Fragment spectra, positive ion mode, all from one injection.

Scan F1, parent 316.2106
(105.035) 10, (123.003) 10, (126.055) 11 C6H8NO2+, (133.064) 5 C9H9O+, (137.963) 15, (144.084) 10, (158.898) 11, (159.064) 24 C7H11O4+, (170.991) 14, (176.092) 33 C7H14NO4+, (176.932) 6, (178.084) 12, (179.091) 9 C7H15O5+, (197.104) 9, (198.100) 10, (216.124) 100 C10H18NO4+, (225.095) 4, (225.114) 10, (226.106) 13, (227.105) 9, (270.148) 14
ID: Ion formula probably C16H30NO5+. The call may need more than this one scan. Confidence 0.70. Elutes at 1.5 min.
Possible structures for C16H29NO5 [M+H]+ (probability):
  COC(=O)CCC(=O)OCCN1C(C)(C)CC(O)CC1(C)C 44%
  other 56%

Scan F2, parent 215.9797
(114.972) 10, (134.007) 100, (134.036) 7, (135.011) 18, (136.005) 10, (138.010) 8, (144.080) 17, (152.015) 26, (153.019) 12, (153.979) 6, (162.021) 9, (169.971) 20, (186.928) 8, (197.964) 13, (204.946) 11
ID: [M+H]+ of C7H5NO3S2; best candidate, uncertain: 2-Benzothiazolesulfonic acid, O=S(=O)(O)c1nc2ccccc2s1. Elutes at 1.8 min.

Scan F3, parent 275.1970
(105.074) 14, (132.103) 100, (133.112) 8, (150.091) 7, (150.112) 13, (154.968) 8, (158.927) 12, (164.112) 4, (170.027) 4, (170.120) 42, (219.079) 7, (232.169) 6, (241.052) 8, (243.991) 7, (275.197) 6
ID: Low-mass fragments fit 150.112 C6H16NO3+, 132.103 C6H14NO2+. Elutes at 2.5 min.

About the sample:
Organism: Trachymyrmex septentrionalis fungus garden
Mass spectrometer: maXis
Study design: Fungus garden extracts from Trachymyrmex septentrionalis ant colonies were profiled by LC-MS/MS to test an ion identity networking workflow. The design is observational across colonies, with methanol blanks and a standard mix.
Extract: dichloromethane-methanol 2:1
Method: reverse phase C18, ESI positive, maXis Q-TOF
Material: fungus garden
Latitude and longitude as deposited: 35.88 N, 78.76 W
Title: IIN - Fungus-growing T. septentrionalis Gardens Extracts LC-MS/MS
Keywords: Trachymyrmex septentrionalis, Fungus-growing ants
